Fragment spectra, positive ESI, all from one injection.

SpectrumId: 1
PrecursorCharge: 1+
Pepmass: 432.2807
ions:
  87.044: 0.052  # C4H7O2+
  89.060: 1.000  # C4H9O2+ (piece *CCOCCO)
  107.070: 0.023
  131.070: 0.021
  133.086: 0.677  # C6H13O3+ (piece *CCOCCOCCO)
  134.090: 0.021
  177.112: 0.176  # C8H17O4+ (piece *CCOCCOCCOCCO)
  221.139: 0.028
  327.201: 0.022
  415.254: 0.144  # C18H39O10+ (NH3 lost)
Interpretation: [M+NH4]+ of C18H38O10, probably Nonaethylene glycol, OCCOCCOCCOCCOCCOCCOCCOCCOCCO. RT = 1.9 min.
Possible structures for C18H38O10 [M+NH4]+ (probability): Nonaethylene glycol, OCCOCCOCCOCCOCCOCCOCCOCCOCCO 0.88 | something else 0.12

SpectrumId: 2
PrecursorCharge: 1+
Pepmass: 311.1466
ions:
  67.055: 0.089  # C5H7+
  73.029: 0.092  # C3H5O2+
  79.054: 0.091  # C6H7+
  81.034: 0.082  # C5H5O+
  81.070: 0.067  # C6H9+
  89.060: 0.124  # C4H9O2+
  93.070: 0.080  # C7H9+
  95.049: 0.084  # C6H7O+
  107.049: 0.070  # C7H7O+
  109.065: 0.074  # C7H9O+
  119.086: 0.069  # C9H11+
  121.065: 0.073  # C8H9O+
  129.055: 0.089  # C6H9O3+
  131.086: 0.075  # C10H11+
  133.086: 0.072  # C6H13O3+
  191.071: 0.086  # C11H11O3+
  293.138: 0.087  # C14H22NaO5+ (H2O lost)
  311.146: 1.000  # C14H24NaO6+ precursor
Interpretation: Ion formula probably C14H24NaO6+. A better scan would help confirm this. RT = 1.9 min

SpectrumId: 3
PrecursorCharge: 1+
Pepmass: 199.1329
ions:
  67.055: 0.671  # C5H7+
  74.097: 0.499
  79.054: 0.796  # C6H7+
  81.070: 0.722  # C6H9+
  85.065: 0.504  # C5H9O+
  93.070: 1.000  # C7H9+
  99.008: 0.638  # C4H3O3+
  107.086: 0.574  # C8H11+ (C3H8O3 lost)
  121.065: 0.509  # C8H9O+ (C3H10O2 lost)
  121.101: 0.955  # C9H13+ (C2H6O3 lost)
  125.003: 0.529
  128.951: 0.796
  135.117: 0.994  # C10H15+ (CH2O2 + H2O lost)
  145.101: 0.690  # C11H13+ (3 H2O lost)
  146.962: 0.520
  153.091: 0.736  # C9H13O2+ (C2H6O lost)
  163.112: 0.979  # C11H15O+ (2 H2O lost)
  181.122: 0.681  # C11H17O2+ (H2O lost)
Interpretation: Ion C11H19O3+, likely [M+H]+ of C11H18O3; structure open. RT = 1.9 min

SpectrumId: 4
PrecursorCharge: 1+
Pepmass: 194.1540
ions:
  58.066: 0.076  # C3H8N+
  79.054: 0.028  # C6H7+
  81.070: 0.025  # C6H9+
  89.060: 0.036
  91.054: 0.025  # C7H7+
  93.070: 0.040  # C7H9+
  105.070: 0.026  # C8H9+ (C4H11NO lost)
  107.086: 0.026  # C8H11+ (C4H9NO lost)
  119.086: 0.024  # C9H11+ (C3H9NO lost)
  121.065: 0.027  # C8H9O+ (C4H11N lost)
  131.086: 0.025  # C10H11+ (C2H9NO lost)
  133.101: 0.025  # C10H13+ (C2H7NO lost)
  135.044: 0.229
  135.080: 0.043  # C9H11O+ (C3H9N lost)
  135.117: 0.024  # C10H15+ (C2H5NO lost)
  150.128: 0.127  # C10H16N+ (C2H4O lost)
  153.055: 0.037
  194.154: 1.000  # C12H20NO+ precursor
Interpretation: Ion formula probably C12H20NO+. RT = 1.9 min.
Possible structures for C12H19NO [M+H]+ (probability): C=C1CC(C)(C)C=C(CNCC)C1=O 0.10 | C=C1CC(C)(C)C=C(CCCN)C1=O 0.08 | N-Cyclopropyl-trans-2-cis-6-nonadienamide, CCC=CCCC=CC(=O)NC1CC1 0.07 | something else 0.75

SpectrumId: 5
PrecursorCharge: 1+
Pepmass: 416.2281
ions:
  81.070: 0.106  # C6H9+
  84.081: 0.080  # C5H10N+
  99.044: 0.062  # C5H7O2+
  102.091: 0.087  # C5H12NO+
  115.039: 0.062  # C5H7O3+
  123.117: 0.343  # C9H15+
  159.065: 0.281  # C7H11O4+
  176.092: 0.052  # C7H14NO4+
  216.123: 1.000  # C10H18NO4+
  217.127: 0.059
  242.139: 0.045  # C12H20NO4+
  416.228: 0.325  # C20H34NO8+ precursor
Interpretation: Ion C20H34NO8+, likely [M+H]+ of C20H33NO8; structure open. RT = 1.9 min.
Possible structures for C20H33NO8 [M+H]+ (probability): COC(=O)CCC(=O)OCCN1C(C)(C)CC(OC(=O)CCC(=O)O)CC1(C)C (in silico) 0.13 | something else 0.87

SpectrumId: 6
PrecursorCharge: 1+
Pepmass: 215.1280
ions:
  57.034: 0.132  # C3H5O+
  67.055: 0.073  # C5H7+
  69.070: 0.033
  79.054: 0.021
  81.070: 0.038
  93.070: 0.026
  95.086: 1.000  # C7H11+
  96.089: 0.037
  97.065: 0.038
  103.039: 0.109  # C4H7O3+
  123.081: 0.064  # C8H11O+ (C3H8O3 lost)
  141.091: 0.051  # C8H13O2+ (C3H6O2 lost)
  159.102: 0.129  # C8H15O3+ (C3H4O lost)
  168.138: 0.076
  169.142: 0.021
  215.128: 0.160  # C11H19O4+ precursor
Interpretation: Ion C11H19O4+, likely [M+H]+ of C11H18O4; structure open. RT = 1.9 min

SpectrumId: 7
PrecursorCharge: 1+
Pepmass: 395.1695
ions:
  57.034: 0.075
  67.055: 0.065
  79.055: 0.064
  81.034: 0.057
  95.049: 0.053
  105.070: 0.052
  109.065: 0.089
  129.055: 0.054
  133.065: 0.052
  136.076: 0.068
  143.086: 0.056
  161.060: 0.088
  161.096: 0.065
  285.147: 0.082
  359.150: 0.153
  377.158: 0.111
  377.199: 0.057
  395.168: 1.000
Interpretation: Losses from the precursor: H2O to 377.158, 2 H2O to 359.150. Low-mass fragments fit 143.086 C11H11+, 129.055 C6H9O3+, 109.065 C7H9O+, 105.070 C8H9+, 79.055 C6H7+, 67.055 C5H7+, 57.034 C3H5O+. Formula: undetermined. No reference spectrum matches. RT = 1.9 min

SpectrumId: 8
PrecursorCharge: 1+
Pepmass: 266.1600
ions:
  55.055: 0.088  # C4H7+
  57.034: 0.033
  69.070: 0.071  # C5H9+
  79.054: 0.033
  83.086: 0.485  # C6H11+
  93.070: 0.046  # C7H9+
  95.086: 0.036
  111.081: 0.369  # C7H11O+
  121.065: 0.034
  129.091: 0.078  # C7H13O2+
  139.075: 0.076  # C8H11O2+
  147.081: 0.039
  157.086: 0.271  # C8H13O3+
  175.097: 0.763  # C8H15O4+ (C3H9NO2 lost)
  213.112: 1.000  # C11H17O4+ (2 H2O + NH3 lost)
  214.116: 0.049
  231.123: 0.834  # C11H19O5+ (H2O + NH3 lost)
  232.126: 0.047
Interpretation: A weak lead: MG 8:1;O2, C11H20O6, [M+NH4]+. RT = 2.0 min

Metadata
Source given for the study: environmental samples
Instrument: Q Exactive
Preparation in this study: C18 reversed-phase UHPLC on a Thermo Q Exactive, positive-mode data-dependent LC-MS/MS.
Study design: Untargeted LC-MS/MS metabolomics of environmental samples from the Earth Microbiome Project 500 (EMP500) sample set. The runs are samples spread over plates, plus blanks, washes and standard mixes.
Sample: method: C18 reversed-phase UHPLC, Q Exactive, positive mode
Study: EMP 500 Metabolomics
Accession: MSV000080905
